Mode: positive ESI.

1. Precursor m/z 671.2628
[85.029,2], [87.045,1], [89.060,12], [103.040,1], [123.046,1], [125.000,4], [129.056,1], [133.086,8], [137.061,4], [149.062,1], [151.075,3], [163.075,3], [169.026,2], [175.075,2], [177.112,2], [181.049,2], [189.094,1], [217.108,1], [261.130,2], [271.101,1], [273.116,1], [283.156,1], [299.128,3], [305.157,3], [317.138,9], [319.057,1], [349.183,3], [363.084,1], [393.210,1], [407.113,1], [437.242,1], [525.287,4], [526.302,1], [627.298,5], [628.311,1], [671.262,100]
Fragments with one fitting formula: 89.060 C4H9O2+, 85.029 C4H5O2+. Commonly read as 89.060 (polyethylene glycol unit), though other structures fit. Eluted at 2.1 min.

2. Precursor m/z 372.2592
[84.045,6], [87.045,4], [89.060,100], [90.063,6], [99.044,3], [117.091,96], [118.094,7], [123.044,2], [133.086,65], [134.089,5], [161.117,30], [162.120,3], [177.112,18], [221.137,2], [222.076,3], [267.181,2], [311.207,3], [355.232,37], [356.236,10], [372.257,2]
Likely CCOCCOCCOCCOCCOCCOCCOCCO (C16H34O8, [M+NH4]+). Confidence 0.71. Eluted at 2.5 min.
Possible structures for C16H34O8 [M+NH4]+ (probability): CCOCCOCCOCCOCCOCCOCCOCCO: 0.71; not listed: 0.29
Assigned peaks: 372.257 = precursor; 355.232 = C16H35O8+; 177.112 = C8H17O4+; 161.117 = C8H17O3+ (piece *CCOCCOCCOCC); 117.091 = C6H13O2+ (piece *CCOCCOCC); 89.060 = C4H9O2+

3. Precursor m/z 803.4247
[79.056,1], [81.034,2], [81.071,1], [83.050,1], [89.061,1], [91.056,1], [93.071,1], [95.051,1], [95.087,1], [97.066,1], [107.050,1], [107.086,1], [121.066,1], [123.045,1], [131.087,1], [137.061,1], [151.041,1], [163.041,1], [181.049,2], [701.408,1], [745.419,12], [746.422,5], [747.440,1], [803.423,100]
Fragments with one fitting formula: 107.050 C7H7O+, 81.034 C5H5O+. Eluted at 2.8 min.

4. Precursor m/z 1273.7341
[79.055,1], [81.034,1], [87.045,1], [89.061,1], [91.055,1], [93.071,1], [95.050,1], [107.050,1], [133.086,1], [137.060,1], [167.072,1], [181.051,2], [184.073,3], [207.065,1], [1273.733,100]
Fragments with one fitting formula: 137.060 C8H9O2+, 107.050 C7H7O+, 95.050 C6H7O+, 91.055 C7H7+, 89.061 C4H9O2+, 81.034 C5H5O+. Commonly read as 91.055 (benzyl or tropylium), 89.061 (polyethylene glycol unit), though other structures fit. Eluted at 3.1 min.

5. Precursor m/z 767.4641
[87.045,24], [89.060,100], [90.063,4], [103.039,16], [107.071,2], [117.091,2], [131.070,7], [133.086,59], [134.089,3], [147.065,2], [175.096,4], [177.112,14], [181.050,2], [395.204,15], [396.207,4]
Likely HO-PEG17-OH, OCCOCCOCCOCCOCCOCCOCCOCCOCCOCCOCCOCCOCCOCCOCCOCCOCCO (C34H70O18, [M+H]+). Confidence 0.79. Eluted at 2.8 min.
Possible structures for C34H70O18 [M+H]+ (probability): HO-PEG17-OH, OCCOCCOCCOCCOCCOCCOCCOCCOCCOCCOCCOCCOCCOCCOCCOCCOCCO: 0.79; not listed: 0.21
Assigned peaks: 177.112 = C8H17O4+ (piece *CCOCCOCCOCCO); 131.070 = C6H11O3+; 103.039 = C4H7O3+; 89.060 = C4H9O2+ (piece *CCOCCO); 87.045 = C4H7O2+

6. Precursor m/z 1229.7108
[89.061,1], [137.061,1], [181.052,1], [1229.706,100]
Likely formula C28H54O14 ([2M+H]+, ion C56H109O28+). This ion alone may not settle the call. Confidence 0.88. Eluted at 3.1 min.
Assigned peaks: 1229.706 = precursor; 137.061 = C8H9O2+; 89.061 = C4H9O2+

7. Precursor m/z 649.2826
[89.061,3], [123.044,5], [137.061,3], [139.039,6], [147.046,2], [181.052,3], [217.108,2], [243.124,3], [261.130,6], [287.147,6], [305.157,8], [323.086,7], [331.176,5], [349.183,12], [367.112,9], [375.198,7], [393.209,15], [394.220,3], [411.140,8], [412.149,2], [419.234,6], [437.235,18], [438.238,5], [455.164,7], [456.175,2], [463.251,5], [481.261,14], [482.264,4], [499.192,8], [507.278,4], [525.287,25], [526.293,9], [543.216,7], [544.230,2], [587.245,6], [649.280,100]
Best ion formula, uncertain: C24H51NaO16P+. This ion alone may not settle the call. Confidence 0.50. Eluted at 2.1 min.
Assigned peaks: 649.280 = precursor; 543.216 = C20H41NaO13P+; 525.287 = C22H46NaO12+; 507.278 = C22H44NaO11+; 499.192 = C18H37NaO12P+; 481.261 = C20H42NaO11+; 463.251 = C20H40NaO10+; 455.164 = C16H33NaO11P+; 437.235 = C18H38NaO10+; 411.140 = C14H29NaO10P+; 393.209 = C16H34NaO9+; 375.198 = C16H32NaO8+; 367.112 = C12H25NaO9P+; 349.183 = C14H30NaO8+; 331.176 = C16H27O7+; 323.086 = C10H21NaO8P+; 305.157 = C12H26NaO7+; 287.147 = C12H24NaO6+; 261.130 = C10H22NaO6+; 217.108 = C10H17O5+; 139.039 = C7H7O3+; 123.044 = C7H7O2+

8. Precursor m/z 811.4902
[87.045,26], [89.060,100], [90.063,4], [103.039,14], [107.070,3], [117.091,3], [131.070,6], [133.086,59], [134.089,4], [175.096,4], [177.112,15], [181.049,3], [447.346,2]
Best ion formula, uncertain: C36H75O19+. Likely class: Organooxygen compounds. Confidence 0.73. Eluted at 2.8 min.
Assigned peaks: 177.112 = C8H17O4+; 175.096 = C8H15O4+; 131.070 = C6H11O3+; 103.039 = C4H7O3+; 89.060 = C4H9O2+; 87.045 = C4H7O2+

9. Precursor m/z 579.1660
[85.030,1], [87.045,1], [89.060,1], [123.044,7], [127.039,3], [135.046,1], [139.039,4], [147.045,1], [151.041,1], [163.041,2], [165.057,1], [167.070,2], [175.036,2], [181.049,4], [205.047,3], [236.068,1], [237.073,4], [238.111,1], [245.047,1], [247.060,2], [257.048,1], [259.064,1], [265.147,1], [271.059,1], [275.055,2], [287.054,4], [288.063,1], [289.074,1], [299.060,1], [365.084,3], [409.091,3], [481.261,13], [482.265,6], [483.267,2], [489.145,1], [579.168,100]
Best ion formula, uncertain: C25H32NaO14+. Confidence 0.68. Eluted at 2.2 min.
Possible structures for C25H32O14 [M+Na]+ (probability): COc1cc(C(O)C(O)CO)ccc1OC1OC(COC(=O)c2cc(OC)c(O)c(OC)c2)C(O)C(O)C1O (in silico): 0.12; not listed: 0.88
Assigned peaks: 579.168 = precursor; 409.091 = C22H17O8+; 365.084 = C15H18NaO9+; 287.054 = C15H11O6+; 275.055 = C14H11O6+; 271.059 = C15H11O5+; 247.060 = C13H11O5+; 237.073 = C10H14NaO5+; 205.047 = C9H10NaO4+; 181.049 = C9H9O4+; 175.036 = C8H8NaO3+; 167.070 = C9H11O3+; 139.039 = C7H7O3+; 127.039 = C6H7O3+; 123.044 = C7H7O2+; 89.060 = C4H9O2+

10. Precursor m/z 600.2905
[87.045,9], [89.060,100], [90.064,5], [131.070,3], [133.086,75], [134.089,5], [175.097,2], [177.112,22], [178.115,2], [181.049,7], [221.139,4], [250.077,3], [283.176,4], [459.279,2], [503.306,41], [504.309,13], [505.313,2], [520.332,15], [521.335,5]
Tentatively O=S(=O)(O)OCCOCCOCCOCCOCCOCCOCCOCCOCCOCCOCCO (C22H46O15S, [M+NH4]+). Confidence 0.66. Eluted at 2.2 min.
Possible structures for C22H46O15S [M+NH4]+ (probability): O=S(=O)(O)OCCOCCOCCOCCOCCOCCOCCOCCOCCOCCOCCO: 0.66; not listed: 0.34
Assigned peaks: 503.306 = C22H47O12+; 181.049 = C9H9O4+; 177.112 = C8H17O4+; 89.060 = C4H9O2+; 87.045 = C4H7O2+

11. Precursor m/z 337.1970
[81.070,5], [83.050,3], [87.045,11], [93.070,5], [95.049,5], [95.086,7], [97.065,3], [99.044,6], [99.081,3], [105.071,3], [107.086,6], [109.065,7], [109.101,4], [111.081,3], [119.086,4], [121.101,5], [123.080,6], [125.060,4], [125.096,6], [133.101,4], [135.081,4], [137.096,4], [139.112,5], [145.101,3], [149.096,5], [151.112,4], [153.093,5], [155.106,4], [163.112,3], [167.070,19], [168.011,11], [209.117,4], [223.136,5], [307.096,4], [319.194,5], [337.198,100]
Fragments with one fitting formula: 151.112 C10H15O+, 145.101 C11H13+, 137.096 C9H13O+, 135.081 C9H11O+, 125.096 C8H13O+, 125.060 C7H9O2+, 123.080 C8H11O+, 121.101 C9H13+, 119.086 C9H11+, 111.081 C7H11O+, 109.101 C8H13+, 109.065 C7H9O+, 107.086 C8H11+, 99.081 C6H11O+, 99.044 C5H7O2+, 97.065 C6H9O+, 95.086 C7H11+, 95.049 C6H7O+, 93.070 C7H9+, 87.045 C4H7O2+, 83.050 C5H7O+, 81.070 C6H9+. Eluted at 3.6 min.

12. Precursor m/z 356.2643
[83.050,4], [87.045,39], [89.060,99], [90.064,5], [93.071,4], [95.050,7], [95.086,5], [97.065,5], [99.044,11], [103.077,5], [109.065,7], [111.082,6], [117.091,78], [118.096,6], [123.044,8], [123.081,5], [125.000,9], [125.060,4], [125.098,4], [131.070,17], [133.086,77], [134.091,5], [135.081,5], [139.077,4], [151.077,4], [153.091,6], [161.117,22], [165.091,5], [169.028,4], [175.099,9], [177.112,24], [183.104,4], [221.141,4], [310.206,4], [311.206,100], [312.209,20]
Likely formula C16H34O7 ([M+NH4]+, ion C16H38NO7+). Likely class: Organooxygen compounds. Confidence 0.79. Eluted at 2.3 min.
Assigned peaks: 311.206 = C14H31O7+; 177.112 = C8H17O4+; 165.091 = C10H13O2+; 161.117 = C8H17O3+; 153.091 = C9H13O2+; 135.081 = C9H11O+; 131.070 = C6H11O3+; 125.060 = C7H9O2+; 123.081 = C8H11O+; 123.044 = C7H7O2+; 117.091 = C6H13O2+; 109.065 = C7H9O+; 99.044 = C5H7O2+; 97.065 = C6H9O+; 95.086 = C7H11+; 95.050 = C6H7O+; 89.060 = C4H9O2+; 87.045 = C4H7O2+

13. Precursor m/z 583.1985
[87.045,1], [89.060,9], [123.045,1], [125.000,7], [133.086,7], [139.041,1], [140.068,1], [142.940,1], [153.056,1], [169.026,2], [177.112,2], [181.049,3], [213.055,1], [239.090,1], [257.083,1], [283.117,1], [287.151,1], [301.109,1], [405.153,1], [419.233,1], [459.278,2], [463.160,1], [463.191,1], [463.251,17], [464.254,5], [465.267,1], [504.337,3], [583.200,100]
Fragments with one fitting formula: 89.060 C4H9O2+, 87.045 C4H7O2+. Commonly read as 89.060 (polyethylene glycol unit), though other structures fit. Eluted at 2.1 min.

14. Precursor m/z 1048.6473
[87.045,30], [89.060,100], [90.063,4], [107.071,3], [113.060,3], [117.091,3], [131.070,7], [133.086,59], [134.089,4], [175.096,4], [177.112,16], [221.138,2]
Tentatively OCCOCCOCCOCCOCCOCCOCCOCCOCCOCCOCCOCCOCCOCCOCCOCCOCCOCCOCCOCCOCCOCCOCCO (C46H94O24, [M+NH4]+). Confidence 0.67. Eluted at 3.0 min.
Possible structures for C46H94O24 [M+NH4]+ (probability): OCCOCCOCCOCCOCCOCCOCCOCCOCCOCCOCCOCCOCCOCCOCCOCCOCCOCCOCCOCCOCCOCCOCCO: 0.67; not listed: 0.33
Assigned peaks: 177.112 = C8H17O4+; 175.096 = C8H15O4+; 131.070 = C6H11O3+; 89.060 = C4H9O2+; 87.045 = C4H7O2+

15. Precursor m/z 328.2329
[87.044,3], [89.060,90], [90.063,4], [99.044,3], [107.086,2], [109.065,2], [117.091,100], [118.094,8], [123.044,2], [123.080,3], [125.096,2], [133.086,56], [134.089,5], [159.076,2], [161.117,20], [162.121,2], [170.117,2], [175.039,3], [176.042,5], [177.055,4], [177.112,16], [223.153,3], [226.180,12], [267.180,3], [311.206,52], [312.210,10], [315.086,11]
Likely CCOCCOCCOCCOCCOCCOCCO (C14H30O7, [M+NH4]+). Likely class: Organooxygen compounds. Confidence 0.71. Eluted at 2.3 min.
Possible structures for C14H30O7 [M+NH4]+ (probability): CCOCCOCCOCCOCCOCCOCCO: 0.71; not listed: 0.29
Assigned peaks: 311.206 = C14H31O7+; 226.180 = C13H24NO2+; 177.112 = C8H17O4+; 161.117 = C8H17O3+ (piece *CCOCCOCCOCC); 117.091 = C6H13O2+ (piece *CCOCCOCC); 89.060 = C4H9O2+

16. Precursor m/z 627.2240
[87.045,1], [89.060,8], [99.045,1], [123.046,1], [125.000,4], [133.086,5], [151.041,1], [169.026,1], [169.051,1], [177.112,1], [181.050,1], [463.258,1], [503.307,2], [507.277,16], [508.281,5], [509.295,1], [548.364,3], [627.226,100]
Fragments with one fitting formula: 89.060 C4H9O2+, 87.045 C4H7O2+. Commonly read as 89.060 (polyethylene glycol unit), though other structures fit. Eluted at 2.2 min.

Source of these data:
Listed for the study as a whole: Homo sapiens, environmental samples
Acquired on: Orbitrap (Q-Exactive)
Preparation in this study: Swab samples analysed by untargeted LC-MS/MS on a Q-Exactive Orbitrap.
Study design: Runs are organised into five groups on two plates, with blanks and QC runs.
Material: swab
MassIVE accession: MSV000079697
